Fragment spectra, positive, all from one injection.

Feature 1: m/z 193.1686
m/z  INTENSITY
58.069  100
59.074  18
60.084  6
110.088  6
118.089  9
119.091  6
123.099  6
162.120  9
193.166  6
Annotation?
Tentative composition C12H21N2+. Much of the strong signal is not assigned to this ion. Retention 4.8 min.

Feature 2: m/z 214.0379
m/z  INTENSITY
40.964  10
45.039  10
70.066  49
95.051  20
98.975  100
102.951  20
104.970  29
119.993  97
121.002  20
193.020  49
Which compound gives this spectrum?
Low-mass fragments fit 95.051 C6H7O+, 70.066 C4H8N+. Often a marker: 70.066 (proline immonium); isomers are possible. Retention 4.9 min.

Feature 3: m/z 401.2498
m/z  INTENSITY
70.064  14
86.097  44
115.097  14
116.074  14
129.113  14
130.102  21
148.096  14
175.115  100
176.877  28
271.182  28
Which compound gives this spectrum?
Low-mass fragments fit 129.113 C5H13N4+, 86.097 C5H12N+, 70.064 C4H8N+. Often a marker: 86.097 (leucine or isoleucine immonium); isomers are possible. Retention 4.9 min.

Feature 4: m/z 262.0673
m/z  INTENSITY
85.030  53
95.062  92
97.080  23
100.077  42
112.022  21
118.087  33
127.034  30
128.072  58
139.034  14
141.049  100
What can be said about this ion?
Formula candidates: C9H16N3O2S2+ (score 0.43, explains 82%). Low-mass fragments fit 118.087 C5H12NO2+, 95.062 C5H7N2+. Retention 4.8 min.

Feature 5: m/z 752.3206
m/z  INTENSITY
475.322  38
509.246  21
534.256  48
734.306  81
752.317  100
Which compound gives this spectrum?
Formula candidates: C40H50NO13+ (score 0.25, explains 100%). Retention 4.8 min.

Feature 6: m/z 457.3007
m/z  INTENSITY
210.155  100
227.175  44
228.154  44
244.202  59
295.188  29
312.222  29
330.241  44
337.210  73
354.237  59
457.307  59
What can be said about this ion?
No confident match or formula. Retention 4.9 min.

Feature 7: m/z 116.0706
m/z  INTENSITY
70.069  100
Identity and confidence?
Composition C5H10NO2+; not identified further. Retention 4.9 min.

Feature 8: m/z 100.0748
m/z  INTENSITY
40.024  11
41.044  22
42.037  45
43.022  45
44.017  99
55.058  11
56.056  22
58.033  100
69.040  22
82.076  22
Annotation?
Unknown. Retention 4.8 min.

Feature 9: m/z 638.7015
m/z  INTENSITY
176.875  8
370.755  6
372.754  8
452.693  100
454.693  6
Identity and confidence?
Likely inorganic or metal-containing ion. Estimated probability 0.80. Retention 5.0 min.

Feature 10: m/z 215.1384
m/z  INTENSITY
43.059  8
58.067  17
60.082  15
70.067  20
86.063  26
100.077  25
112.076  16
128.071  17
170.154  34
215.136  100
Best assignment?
Low-mass fragments fit 70.067 C4H8N+, 60.082 C3H10N+, 58.067 C3H8N+. Often a marker: 70.067 (proline immonium); isomers are possible. Retention 4.9 min.

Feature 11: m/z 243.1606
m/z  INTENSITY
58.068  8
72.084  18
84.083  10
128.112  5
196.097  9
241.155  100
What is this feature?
Tentative composition C12H21N2O3+. What was isolated is the M+2 isotope of that ion. Estimated probability 0.76. Retention 4.8 min.

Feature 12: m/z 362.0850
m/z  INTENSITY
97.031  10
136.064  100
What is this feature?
C11H17N5O7P+; most likely C11H16N5O7P as [M+H]+. No structure assigned. Estimated probability 0.89. Retention 4.9 min.
Chance of each structure for C11H16N5O7P [M+H]+: COP(=O)(O)OCC1OC(n2cnc3c(N)ncnc32)C(O)C1O, p=0.42; something else, p=0.58

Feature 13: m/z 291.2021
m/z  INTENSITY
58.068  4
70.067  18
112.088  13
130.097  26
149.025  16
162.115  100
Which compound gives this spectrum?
Formula candidates: C12H27N4O4+ (score 0.31, explains 68%). Low-mass fragments fit 70.067 C4H8N+. Often a marker: 70.067 (proline immonium); isomers are possible. Retention 4.8 min.

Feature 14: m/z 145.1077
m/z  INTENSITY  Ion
41.042  5
43.056  18
44.016  23
60.057  10
86.062  100  C4H8NO+
Annotation?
[M+H]+ of C5H12N4O, probably 4-guanidinobutanamide, NC(=O)CCCN=C(N)N. Estimated probability 0.77. Retention 4.9 min.
Chance of each structure for C5H12N4O [M+H]+: 4-guanidinobutanamide, NC(=O)CCCN=C(N)N, p=0.77; something else, p=0.23

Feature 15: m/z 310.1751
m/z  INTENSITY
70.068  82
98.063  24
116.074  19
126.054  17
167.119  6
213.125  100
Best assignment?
Tentative composition C15H24N3O4+. The call may need more than this one scan. Much of the strong signal is not assigned to this ion. Retention 4.9 min.

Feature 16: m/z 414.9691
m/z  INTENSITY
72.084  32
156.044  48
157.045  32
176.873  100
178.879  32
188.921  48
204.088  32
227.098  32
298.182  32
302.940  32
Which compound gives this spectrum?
No confident match or formula. Retention 4.9 min.

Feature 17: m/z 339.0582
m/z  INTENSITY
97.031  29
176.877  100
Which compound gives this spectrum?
Likely inorganic or metal-containing ion. Estimated probability 0.80. Retention 4.9 min.

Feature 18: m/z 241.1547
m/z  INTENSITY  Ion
58.068  16
70.068  2
84.083  10  C5H10N+
98.099  1  C6H12N+
128.109  4  C7H14NO+
144.103  1  C7H14NO2+
168.104  1  C9H14NO2+
196.097  7  C10H14NO3+
241.155  100  precursor
Identity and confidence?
Composition C12H21N2O3+; not identified further. Estimated probability 1.00. Retention 4.8 min.
Chance of each structure: N,N-dimethyl-prolyl-proline, C[N+]1(C)CCCC1C(=O)N1CCCC1C(=O)O as [M]+, p=0.30; CN(C)CCC=CC(=O)N1CCCC1C(=O)O as [M+H]+ (in silico), p=0.03; something else, p=0.67

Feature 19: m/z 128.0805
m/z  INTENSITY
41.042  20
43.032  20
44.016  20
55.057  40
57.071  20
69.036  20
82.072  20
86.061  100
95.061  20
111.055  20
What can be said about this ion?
Tentative composition C5H10N3O+. Retention 4.9 min.

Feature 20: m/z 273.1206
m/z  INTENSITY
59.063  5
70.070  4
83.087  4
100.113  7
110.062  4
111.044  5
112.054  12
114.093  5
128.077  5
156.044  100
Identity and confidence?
Low-mass fragments fit 114.093 C6H12NO+, 100.113 C6H14N+. Retention 4.9 min.

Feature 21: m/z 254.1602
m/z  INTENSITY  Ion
70.068  14
98.064  8
125.072  12  C6H9N2O+
167.121  14
194.126  5
195.112  100
254.161  5  precursor
Best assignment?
[M+H]+ of C11H19N5O2; a weak lead is Verpacamide A, NC(N)=NCCCC1NC(=O)C2CCCN2C1=O or something close to it. Estimated probability 0.59. Retention 4.8 min.
Chance of each structure for C11H19N5O2 [M+H]+: Verpacamide A, NC(N)=NCCCC1NC(=O)C2CCCN2C1=O, p=0.59; something else, p=0.41

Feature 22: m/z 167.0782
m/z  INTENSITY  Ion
44.050  10  C2H6N+
67.046  7
70.069  7
81.046  73  C4H5N2+
82.067  7  C5H8N+
95.066  7
108.016  10
109.078  100  C6H9N2+
126.027  10
137.075  13
Annotation?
[M+Na]+ of C6H12N2O2; best candidate, uncertain: Adipamide, NC(=O)CCCCC(N)=O. This ion alone may not settle the call. Estimated probability 0.70. Retention 4.8 min.

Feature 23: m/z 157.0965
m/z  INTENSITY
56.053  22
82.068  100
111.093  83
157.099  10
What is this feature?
Composition C7H13N2O2+; not identified further. This ion alone may not settle the call. Much of the strong signal is not assigned to this ion. Retention 4.8 min.

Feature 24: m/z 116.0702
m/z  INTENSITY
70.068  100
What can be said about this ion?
Composition C5H10NO2+; not identified further. Retention 4.8 min.

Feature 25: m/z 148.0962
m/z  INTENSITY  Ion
43.020  10
58.067  78  C3H8N+
59.076  28
60.083  25
84.084  9
102.093  100  C5H12NO+
148.100  35  precursor
Annotation?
Composition C6H14NO3+; not identified further. This scan alone may not settle the call. Estimated probability 0.98. Retention 4.9 min.

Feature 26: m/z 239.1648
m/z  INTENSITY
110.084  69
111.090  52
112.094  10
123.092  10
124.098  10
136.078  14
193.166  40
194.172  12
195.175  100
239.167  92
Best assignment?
Tentative composition C13H21N2O2+. What was isolated is the M+2 isotope of that ion. Retention 4.8 min.

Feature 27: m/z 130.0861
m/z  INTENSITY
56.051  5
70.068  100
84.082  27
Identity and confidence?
Tentative composition C6H12NO2+. This ion alone may not settle the call. Much of the strong signal is not assigned to this ion. Retention 4.8 min.

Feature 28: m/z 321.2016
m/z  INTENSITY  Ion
60.082  14  C3H10N+
85.031  69
145.049  22  C6H9O4+
162.113  8  C7H16NO3+
204.124  100  C9H18NO4+
Best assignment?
Tentative composition C14H29N2O6+. Estimated probability 0.67. Retention 4.8 min.

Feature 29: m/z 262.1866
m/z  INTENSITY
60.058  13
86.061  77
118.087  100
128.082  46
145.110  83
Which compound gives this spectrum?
Low-mass fragments fit 118.087 C5H12NO2+, 86.061 C4H8NO+. Retention 4.9 min.

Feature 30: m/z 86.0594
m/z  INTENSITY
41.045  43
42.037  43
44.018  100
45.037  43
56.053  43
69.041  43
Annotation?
Tentative composition C4H8NO+. May be an in-source fragment. Much of the strong signal is not assigned to this ion. Retention 4.9 min.

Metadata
Organism or sample type: Haliotis discus hannai
Instrument: ABI Sciex 5600 TripleTOF
This injection: treatment: 31 °C acute heat for 3 hours; acclimation: 30 °C for 62 days; method: positive ion mode, HILIC; material: hepatopancreas; chromatography: HILIC; Acquity UPLC BEH Amide (100 x 2.1mm, 1.7µm); heat exposure: group H exposure to 31°C for 3hours
Study: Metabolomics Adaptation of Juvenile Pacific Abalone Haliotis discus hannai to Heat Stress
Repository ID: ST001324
